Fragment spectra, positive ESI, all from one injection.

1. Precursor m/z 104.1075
58.0660 ... 3 [C3H8N+ dimethyliminium]; 59.0739 ... 1;
60.0817 ... 31 [C3H10N+ protonated trimethylamine]; 69.0343 ... 3;
86.0608 ... 2; 87.0447 ... 9;
104.1075 ... 100 [precursor]
ID: Likely Choline, C[N+](C)(C)CCO (C5H14NO, [M]+).
Possible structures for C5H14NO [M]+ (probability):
- Choline, C[N+](C)(C)CCO, p=83%
- none of these, p=17%

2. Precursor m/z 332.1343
69.0343 ... 7 [C4H5O+]; 85.0291 ... 7 [C4H5O2+];
106.0656 ... 4 [C7H8N+]; 108.0812 ... 100 [C7H10N+];
123.0682 ... 4; 124.0760 ... 15 [C7H10NO+];
134.0602 ... 9 [C8H8NO+]; 136.0758 ... 13 [C8H10NO+];
152.0707 ... 65 [C8H10NO2+]; 170.0812 ... 6 [C8H12NO3+];
314.1233 ... 35 [C14H20NO7+ (loss of H2O)]; 332.1341 ... 64 [precursor]
ID: Tentatively Pyridoxine + O-Hex, Cc1ncc(COC2OC(CO)C(O)C(O)C2O)c(CO)c1O or a related isomer (C14H21NO8, [M+H]+).
Possible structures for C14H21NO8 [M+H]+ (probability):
- Pyridoxine + O-Hex, Cc1ncc(COC2OC(CO)C(O)C(O)C2O)c(CO)c1O, p=24%
- Cc1ncc(COCC2OC(O)C(O)C(O)C2O)c(CO)c1O, p=6%
- Cc1ncc(COC2(CO)OC(CO)C(O)C2O)c(CO)c1O, p=4%
- none of these, p=66%

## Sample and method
MS platform: Q Exactive Orbitrap
